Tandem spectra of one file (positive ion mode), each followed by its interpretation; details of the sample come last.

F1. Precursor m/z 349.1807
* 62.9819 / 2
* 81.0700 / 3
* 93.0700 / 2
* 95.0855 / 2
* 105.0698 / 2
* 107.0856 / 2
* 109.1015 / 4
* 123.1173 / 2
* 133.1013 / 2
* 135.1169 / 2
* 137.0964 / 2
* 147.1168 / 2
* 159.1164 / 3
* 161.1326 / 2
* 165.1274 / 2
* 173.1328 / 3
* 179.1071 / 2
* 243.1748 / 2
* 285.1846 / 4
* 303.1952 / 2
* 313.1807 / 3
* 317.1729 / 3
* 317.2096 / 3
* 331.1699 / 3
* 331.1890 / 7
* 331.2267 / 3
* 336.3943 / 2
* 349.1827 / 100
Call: Precursor loses H2O to 331.1699. Fragments with one fitting formula: 173.1328 C13H17+, 165.1274 C11H17O+, 161.1326 C12H17+, 147.1168 C11H15+, 137.0964 C9H13O+, 135.1169 C10H15+, 133.1013 C10H13+, 123.1173 C9H15+, 109.1015 C8H13+, 107.0856 C8H11+, 105.0698 C8H9+, 95.0855 C7H11+, 93.0700 C7H9+, 81.0700 C6H9+. Eluted at 18.2 min.

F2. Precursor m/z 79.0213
* 61.0109 / 21 = C2H5S+
* 62.0187 / 5
* 62.9901 / 2
* 63.9979 / 60
* 79.0213 / 100 = precursor
Call: C2H6OS, seen as [M+H]+; assigned to Dimethyl sulfoxide, C[S+](C)[O-]. (p = 0.90). Eluted at 18.2 min.
Possible structures for C2H6OS [M+H]+ (probability): Dimethyl sulfoxide, C[S+](C)[O-], p=0.90; something else, p=0.10

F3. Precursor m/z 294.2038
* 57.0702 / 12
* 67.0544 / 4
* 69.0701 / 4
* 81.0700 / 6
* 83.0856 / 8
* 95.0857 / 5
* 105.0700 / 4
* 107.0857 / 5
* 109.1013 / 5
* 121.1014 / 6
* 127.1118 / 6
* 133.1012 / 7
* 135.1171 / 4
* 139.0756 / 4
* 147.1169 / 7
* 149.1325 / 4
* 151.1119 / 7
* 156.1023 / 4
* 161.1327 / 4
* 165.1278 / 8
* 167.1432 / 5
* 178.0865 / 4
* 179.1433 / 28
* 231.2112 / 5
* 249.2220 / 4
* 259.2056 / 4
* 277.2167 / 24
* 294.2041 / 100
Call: Fragments with one fitting formula: 167.1432 C11H19O+, 156.1023 C8H14NO2+, 127.1118 C8H15O+, 109.1013 C8H13+, 95.0857 C7H11+, 83.0856 C6H11+, 81.0700 C6H9+, 69.0701 C5H9+, 67.0544 C5H7+, 57.0702 C4H9+. Eluted at 18.2 min.

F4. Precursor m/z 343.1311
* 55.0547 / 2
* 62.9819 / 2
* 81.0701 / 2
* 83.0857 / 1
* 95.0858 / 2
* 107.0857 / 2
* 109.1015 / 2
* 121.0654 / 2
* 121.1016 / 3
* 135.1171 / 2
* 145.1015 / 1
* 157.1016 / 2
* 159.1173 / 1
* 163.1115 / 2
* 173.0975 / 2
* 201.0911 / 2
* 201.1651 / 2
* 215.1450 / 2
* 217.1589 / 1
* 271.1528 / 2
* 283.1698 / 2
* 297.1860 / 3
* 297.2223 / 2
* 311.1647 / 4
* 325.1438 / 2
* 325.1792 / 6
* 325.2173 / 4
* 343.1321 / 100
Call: Best ion formula, uncertain: C21H20NaO3+. Another ion of the same compound would help confirm this. Eluted at 18.2 min.

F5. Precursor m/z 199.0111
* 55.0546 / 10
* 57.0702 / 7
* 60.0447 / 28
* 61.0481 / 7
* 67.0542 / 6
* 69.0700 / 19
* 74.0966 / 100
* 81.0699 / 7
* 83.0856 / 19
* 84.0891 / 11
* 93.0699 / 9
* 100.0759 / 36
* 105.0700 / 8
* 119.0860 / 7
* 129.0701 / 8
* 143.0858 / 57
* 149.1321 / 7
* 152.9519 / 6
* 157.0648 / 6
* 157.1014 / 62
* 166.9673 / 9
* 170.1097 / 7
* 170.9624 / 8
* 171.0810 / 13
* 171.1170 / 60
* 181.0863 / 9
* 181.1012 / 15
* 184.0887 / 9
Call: Reads as nickel adduct ion (NiC4H13O5+). A better scan would help confirm this. (p = 0.72). Eluted at 18.3 min.

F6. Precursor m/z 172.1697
* 57.0702 / 2 = C4H9+
* 69.0701 / 1 = C5H9+
* 71.0857 / 1 = C5H11+
* 74.0601 / 2 = C3H8NO+
* 85.1013 / 1 = C6H13+
* 88.0759 / 11 = C4H10NO+
* 102.0915 / 6 = C5H12NO+
* 115.9702 / 1
* 116.1073 / 2 = C6H14NO+
* 129.9858 / 1
* 144.0015 / 1
* 144.0892 / 1
* 156.0014 / 1
* 158.0172 / 12
* 172.1698 / 100 = precursor
Call: The ion is C10H22NO+. (p = 1.00). Eluted at 18.3 min.

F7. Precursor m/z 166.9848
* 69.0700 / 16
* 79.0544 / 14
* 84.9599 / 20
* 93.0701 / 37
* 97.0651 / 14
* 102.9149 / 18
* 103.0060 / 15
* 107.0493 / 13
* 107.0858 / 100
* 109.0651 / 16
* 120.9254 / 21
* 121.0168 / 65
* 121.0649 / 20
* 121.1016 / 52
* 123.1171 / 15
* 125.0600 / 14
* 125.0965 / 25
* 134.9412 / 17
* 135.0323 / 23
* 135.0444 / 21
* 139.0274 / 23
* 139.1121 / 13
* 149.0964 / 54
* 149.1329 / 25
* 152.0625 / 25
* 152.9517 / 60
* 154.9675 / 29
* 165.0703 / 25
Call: Reads as inorganic or metal-containing ion. A better scan would help confirm this. (p = 0.78). Eluted at 18.3 min.

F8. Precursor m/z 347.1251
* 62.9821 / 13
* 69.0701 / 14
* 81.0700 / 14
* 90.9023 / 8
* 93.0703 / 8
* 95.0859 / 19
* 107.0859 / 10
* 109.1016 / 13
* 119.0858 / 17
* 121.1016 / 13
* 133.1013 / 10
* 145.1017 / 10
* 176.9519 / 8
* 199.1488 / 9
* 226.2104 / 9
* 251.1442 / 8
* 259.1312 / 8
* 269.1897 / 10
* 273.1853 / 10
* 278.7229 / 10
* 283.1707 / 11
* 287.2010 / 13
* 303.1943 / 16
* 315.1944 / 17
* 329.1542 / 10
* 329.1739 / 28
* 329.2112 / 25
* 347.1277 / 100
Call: The ion is C20H20NaO4+. Another ion of the same compound would help confirm this. Eluted at 18.3 min.

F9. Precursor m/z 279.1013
* 57.0701 / 14
* 67.0545 / 12 = C5H7+
* 69.0701 / 6
* 81.0701 / 14 = C6H9+
* 83.0858 / 5
* 93.0702 / 4 = C7H9+
* 95.0857 / 20
* 107.0858 / 6
* 109.1014 / 15
* 119.0859 / 5
* 121.1014 / 6
* 123.1172 / 7
* 127.1120 / 10
* 133.1016 / 5
* 135.1171 / 10
* 137.1331 / 4
* 149.0238 / 4 = C8H5O3+
* 149.1329 / 6
* 167.0858 / 24 = C13H11+
* 179.0856 / 8 = C14H11+
* 195.0809 / 35 = C14H11O+
* 205.0653 / 4 = C15H9O+
* 223.0757 / 100 = C15H11O2+
* 233.0602 / 19 = C16H9O2+
* 251.0706 / 22 = C16H11O3+
* 251.1068 / 4 = C17H15O2+
* 251.1434 / 4
* 261.2217 / 5
Call: Ion C18H15O3+, likely [M+H]+ of C18H14O3; structure open. (p = 0.79). Eluted at 18.3 min.
Possible structures (probability): 2-ethoxy-3-phenylnaphthalene-1,4-dione, CCOC1=C(c2ccccc2)C(=O)c2ccccc2C1=O as [M+H]+, p=0.49; 2-ethoxy-6-phenylnaphthalene-1,4-dione, CCOC1=CC(=O)c2cc(-c3ccccc3)ccc2C1=O as [M+H]+, p=0.07; ethyl 2-[3-(2-hydroxyphenyl)prop-2-enoyl]benzoate, CCOC(=O)c1ccccc1C(=O)C=Cc1ccccc1O as [M+H-H2O]+, p=0.04; CCOC1=C(c2ccccc2)C(=O)C(=O)c2ccccc21 as [M+H]+ (in silico), p=0.03; something else, p=0.37

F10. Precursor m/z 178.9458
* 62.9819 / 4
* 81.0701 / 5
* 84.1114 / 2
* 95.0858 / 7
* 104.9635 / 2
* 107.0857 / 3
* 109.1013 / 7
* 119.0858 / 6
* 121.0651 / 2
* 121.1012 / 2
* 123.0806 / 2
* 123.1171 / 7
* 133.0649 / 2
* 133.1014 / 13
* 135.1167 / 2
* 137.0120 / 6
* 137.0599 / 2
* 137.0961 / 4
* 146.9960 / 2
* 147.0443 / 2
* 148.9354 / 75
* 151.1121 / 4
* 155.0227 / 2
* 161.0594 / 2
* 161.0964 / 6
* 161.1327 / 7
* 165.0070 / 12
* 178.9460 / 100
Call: Precursor loses CH2O to 148.9354. Eluted at 18.3 min.

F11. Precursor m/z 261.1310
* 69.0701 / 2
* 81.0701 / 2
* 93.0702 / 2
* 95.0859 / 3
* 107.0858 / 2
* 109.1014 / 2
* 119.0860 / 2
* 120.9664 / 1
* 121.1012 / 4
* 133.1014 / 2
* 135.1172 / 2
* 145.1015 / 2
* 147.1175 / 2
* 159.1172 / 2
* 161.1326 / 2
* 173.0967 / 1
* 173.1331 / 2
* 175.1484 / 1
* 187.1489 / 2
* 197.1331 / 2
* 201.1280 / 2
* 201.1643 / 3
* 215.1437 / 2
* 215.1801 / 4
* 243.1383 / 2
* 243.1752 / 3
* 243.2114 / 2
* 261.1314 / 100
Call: Fragments with one fitting formula: 173.1331 C13H17+, 161.1326 C12H17+, 159.1172 C12H15+, 147.1175 C11H15+, 145.1015 C11H13+, 135.1172 C10H15+, 133.1014 C10H13+, 121.1012 C9H13+, 119.0860 C9H11+, 109.1014 C8H13+, 107.0858 C8H11+, 95.0859 C7H11+, 93.0702 C7H9+, 81.0701 C6H9+, 69.0701 C5H9+. Eluted at 18.3 min.

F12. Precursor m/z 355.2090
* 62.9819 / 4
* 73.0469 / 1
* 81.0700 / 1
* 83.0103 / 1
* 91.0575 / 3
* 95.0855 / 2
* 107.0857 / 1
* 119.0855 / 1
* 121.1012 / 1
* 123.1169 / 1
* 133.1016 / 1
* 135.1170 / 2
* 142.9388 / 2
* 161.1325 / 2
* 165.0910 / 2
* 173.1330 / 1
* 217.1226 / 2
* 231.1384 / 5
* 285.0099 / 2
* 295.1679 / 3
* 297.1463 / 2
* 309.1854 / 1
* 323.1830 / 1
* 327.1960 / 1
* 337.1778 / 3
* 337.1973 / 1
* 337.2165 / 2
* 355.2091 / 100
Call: Precursor loses CH4O to 323.1830. Fragments with one fitting formula: 173.1330 C13H17+, 161.1325 C12H17+, 135.1170 C10H15+, 133.1016 C10H13+, 123.1169 C9H15+, 121.1012 C9H13+, 119.0855 C9H11+, 107.0857 C8H11+, 95.0855 C7H11+, 81.0700 C6H9+. Eluted at 18.3 min.

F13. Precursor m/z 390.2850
* 73.0285 / 2
* 81.0701 / 100 = C6H9+
* 87.0443 / 4
* 89.0599 / 81 = C4H9O2+
* 97.0649 / 2
* 99.0807 / 99 = C6H11O+
* 107.0704 / 11 = C4H11O3+
* 109.1013 / 1
* 131.0707 / 1
* 133.0862 / 49 = C6H13O3+
* 141.0913 / 4
* 143.1069 / 16 = C8H15O2+
* 151.0967 / 21 = C6H15O4+
* 161.1329 / 2
* 169.1226 / 10 = C10H17O2+
* 177.1125 / 12 = C8H17O4+
* 185.1173 / 2
* 187.1332 / 42 = C10H19O3+
* 195.1229 / 8 = C8H19O5+
* 208.9482 / 2
* 229.1440 / 2
* 231.1594 / 5 = C12H23O4+
* 275.1851 / 2
* 293.1962 / 6 = C14H29O6+
* 332.1360 / 1
* 332.2205 / 3
* 373.2583 / 3
* 390.2855 / 26 = precursor
Call: [M+NH4]+ of C20H36O6; best candidate, uncertain: 2,5,8,15,18,21-hexaoxatricyclo[20.4.0.09,14]hexacosane, C1CCC2OCCOCCOC3CCCCC3OCCOCCOC2C1. Likely class: Organooxygen compounds. (p = 0.53). Eluted at 18.3 min.
Possible structures for C20H36O6 [M+NH4]+ (probability): 2,5,8,15,18,21-hexaoxatricyclo[20.4.0.09,14]hexacosane, C1CCC2OCCOCCOC3CCCCC3OCCOCCOC2C1, p=0.53; 2,5,8,14,17,20-hexaoxatricyclo[19.3.1.19,13]hexacosane, C1CC2CC(C1)OCCOCCOC1CCCC(C1)OCCOCCO2, p=0.08; something else, p=0.39

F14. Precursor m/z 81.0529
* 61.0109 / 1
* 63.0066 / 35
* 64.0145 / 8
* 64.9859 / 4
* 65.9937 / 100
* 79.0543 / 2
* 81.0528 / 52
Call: Best ion formula, uncertain: C5H6N+. What was isolated is the M+1 isotope of that ion. Eluted at 18.3 min.

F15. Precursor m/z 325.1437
* 69.0701 / 4
* 81.0700 / 5 = C6H9+
* 95.0856 / 5 = C7H11+
* 105.0335 / 4 = C7H5O+
* 107.0857 / 4
* 109.1013 / 5 = C8H13+
* 113.0962 / 4 = C7H13O+
* 121.1012 / 4 = C9H13+
* 129.0702 / 4 = C10H9+
* 142.9387 / 6
* 145.1017 / 4
* 167.0857 / 13 = C13H11+
* 179.0859 / 16 = C14H11+
* 195.0808 / 21 = C14H11O+
* 205.0655 / 9 = C15H9O+
* 205.1590 / 5
* 223.0756 / 100 = C15H11O2+
* 233.0601 / 58
* 233.1538 / 7
* 247.2057 / 5
* 251.0706 / 23 = C16H11O3+
* 251.1067 / 30 = C17H15O2+
* 275.2009 / 5
* 293.1532 / 4
* 293.2110 / 6
* 307.1719 / 14
* 307.2059 / 5
* 325.1416 / 34 = precursor
Call: Ion C20H21O4+, likely [M+H]+ of C20H20O4; structure open. (p = 0.82). Eluted at 18.3 min.

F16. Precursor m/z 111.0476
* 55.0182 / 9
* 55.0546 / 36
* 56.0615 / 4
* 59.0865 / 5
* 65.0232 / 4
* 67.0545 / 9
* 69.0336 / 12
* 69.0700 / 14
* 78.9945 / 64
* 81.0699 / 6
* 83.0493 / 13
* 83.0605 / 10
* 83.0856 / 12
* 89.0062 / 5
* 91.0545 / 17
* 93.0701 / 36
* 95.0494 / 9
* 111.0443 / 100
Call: Unassigned. Eluted at 18.4 min.

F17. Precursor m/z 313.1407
* 62.9820 / 6
* 69.0701 / 7 = C5H9+
* 81.0701 / 9 = C6H9+
* 83.0858 / 5 = C6H11+
* 93.0703 / 6 = C7H9+
* 95.0859 / 11 = C7H11+
* 109.1016 / 9 = C8H13+
* 145.1018 / 7 = C11H13+
* 147.1175 / 5 = C11H15+
* 159.0809 / 5 = C11H11O+
* 178.9459 / 19
* 183.1172 / 5 = C14H15+
* 187.1485 / 5 = C14H19+
* 197.1335 / 7 = C15H17+
* 225.1283 / 7 = C16H17O+
* 225.1645 / 6
* 253.1596 / 5
* 253.1958 / 5
* 267.1375 / 6
* 267.1757 / 13
* 268.2635 / 19
* 281.1548 / 5
* 285.1855 / 6
* 295.1318 / 6 = C17H20NaO3+
* 295.1706 / 27
* 295.2065 / 6
* 299.0618 / 6
* 313.1418 / 100 = precursor
Call: The ion is C17H22NaO4+. Another ion of the same compound would help confirm this. (p = 0.93). Eluted at 18.4 min.

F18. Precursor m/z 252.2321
* 57.0702 / 25 = C4H9+
* 67.0544 / 22 = C5H7+
* 69.0701 / 39 = C5H9+
* 81.0700 / 62 = C6H9+
* 83.0857 / 40 = C6H11+
* 95.0857 / 70 = C7H11+
* 97.1014 / 32 = C7H13+
* 100.0756 / 23 = C5H10NO+
* 107.0858 / 18 = C8H11+
* 109.1013 / 49 = C8H13+
* 114.0915 / 18 = C6H12NO+
* 119.0859 / 22 = C9H11+
* 121.1015 / 29 = C9H13+
* 123.1169 / 31 = C9H15+
* 133.1013 / 24 = C10H13+
* 135.1171 / 24 = C10H15+
* 137.0964 / 15 = C9H13O+
* 137.1327 / 35 = C10H17+
* 147.1170 / 26
* 151.1482 / 22 = C11H19+
* 161.1325 / 24
* 168.0892 / 30
* 193.1953 / 19 = C14H25+
* 196.0842 / 45
* 217.1953 / 100 = C16H25+
* 224.0790 / 42
* 235.2060 / 72 = C16H27O+
* 252.2323 / 75 = precursor
Call: Ion C16H30NO+, likely [M+H]+ of C16H29NO; structure open. (p = 0.79). Eluted at 18.4 min.

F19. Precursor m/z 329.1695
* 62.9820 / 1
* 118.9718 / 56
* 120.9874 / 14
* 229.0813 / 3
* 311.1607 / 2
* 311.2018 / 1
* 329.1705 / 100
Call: Ranked ion formulas (unconfirmed): C17H30O2PS+ (88% of fragment height). Eluted at 18.4 min.

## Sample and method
MS platform: Q Exactive HF
Sample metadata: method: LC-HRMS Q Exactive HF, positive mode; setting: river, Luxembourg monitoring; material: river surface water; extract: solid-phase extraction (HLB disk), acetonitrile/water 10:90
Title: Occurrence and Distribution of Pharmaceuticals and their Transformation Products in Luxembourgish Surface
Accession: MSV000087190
